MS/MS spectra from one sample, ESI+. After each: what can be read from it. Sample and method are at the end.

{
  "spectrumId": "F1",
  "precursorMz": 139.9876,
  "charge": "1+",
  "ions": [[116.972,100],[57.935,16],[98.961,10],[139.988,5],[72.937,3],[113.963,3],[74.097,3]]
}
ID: Reads as nickel adduct ion (NiC4H6N2+). Retention time: 562 s.

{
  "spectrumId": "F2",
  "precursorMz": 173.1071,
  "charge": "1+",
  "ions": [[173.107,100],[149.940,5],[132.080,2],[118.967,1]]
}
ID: Ion formula probably C11H13N2+. This scan alone may not settle the call. Retention time: 565 s.

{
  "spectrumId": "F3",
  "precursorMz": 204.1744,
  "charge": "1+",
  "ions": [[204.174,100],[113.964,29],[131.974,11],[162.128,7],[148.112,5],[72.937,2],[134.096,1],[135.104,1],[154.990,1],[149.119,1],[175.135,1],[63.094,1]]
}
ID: Ion formula probably C14H22N+. This scan alone may not settle the call. Retention time: 565 s.

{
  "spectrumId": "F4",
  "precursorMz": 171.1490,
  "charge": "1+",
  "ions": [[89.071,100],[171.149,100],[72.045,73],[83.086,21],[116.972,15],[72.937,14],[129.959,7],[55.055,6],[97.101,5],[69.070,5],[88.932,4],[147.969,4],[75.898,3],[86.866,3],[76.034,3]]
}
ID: [M+H]+ of C9H18N2O; best candidate, uncertain: 3-Cyclohexyl-1,1-dimethylurea, CN(C)C(=O)NC1CCCCC1. Retention time: 568 s.
Ranked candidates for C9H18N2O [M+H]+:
- 3-Cyclohexyl-1,1-dimethylurea, CN(C)C(=O)NC1CCCCC1 58%
- something else 42%
Annotated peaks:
- m/z 171.149 C9H19N2O+ precursor
- m/z 97.101 C7H13+ (C2H6N2O lost)
- m/z 89.071 C3H9N2O+ (C6H10 lost)
- m/z 83.086 C6H11+ (C3H8N2O lost)
- m/z 72.045 C3H6NO+ (C6H13N lost)
- m/z 69.070 C5H9+
- m/z 55.055 C4H7+

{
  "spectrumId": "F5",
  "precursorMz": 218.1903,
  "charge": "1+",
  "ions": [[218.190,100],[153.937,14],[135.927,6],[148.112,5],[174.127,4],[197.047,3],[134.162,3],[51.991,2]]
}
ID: Ion formula C15H24N+; adduct and structure open. This scan alone may not settle the call. Retention time: 568 s.

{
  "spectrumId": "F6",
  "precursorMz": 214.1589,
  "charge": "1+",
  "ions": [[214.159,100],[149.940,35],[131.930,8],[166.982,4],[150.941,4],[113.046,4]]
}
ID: Likely inorganic or metal-containing ion. This scan alone may not settle the call. Retention time: 568 s.

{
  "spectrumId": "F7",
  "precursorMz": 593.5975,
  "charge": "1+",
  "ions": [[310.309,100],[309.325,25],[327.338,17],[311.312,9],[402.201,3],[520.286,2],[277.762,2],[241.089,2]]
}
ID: [M+H]+ of C38H76N2O2; probably CCCCCCCCCCCCCCCCCC(=O)NCCNC(=O)CCCCCCCCCCCCCCCCC or a near isomer. Class: Fatty Acyls. Retention time: 574 s.
Ranked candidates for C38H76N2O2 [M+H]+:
- CCCCCCCCCCCCCCCCCC(=O)NCCNC(=O)CCCCCCCCCCCCCCCCC 75%
- something else 25%
Annotated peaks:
- m/z 327.338 C20H43N2O+
- m/z 310.309 C20H40NO+
- m/z 309.325 C20H41N2+

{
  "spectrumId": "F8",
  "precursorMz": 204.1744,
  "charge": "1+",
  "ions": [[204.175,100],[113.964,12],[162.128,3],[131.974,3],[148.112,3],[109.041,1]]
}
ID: Ion formula probably C14H22N+. Retention time: 576 s.

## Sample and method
Sample origin: Rattus norvegicus
Mass spectrometer: Q Exactive
This injection: method: C18 reverse phase, positive mode, Q Exactive; material: cecum; setting: site NY; extract: 50% MeOH
Dataset: CMI - SEED - Cecum Metabolomics
Accession: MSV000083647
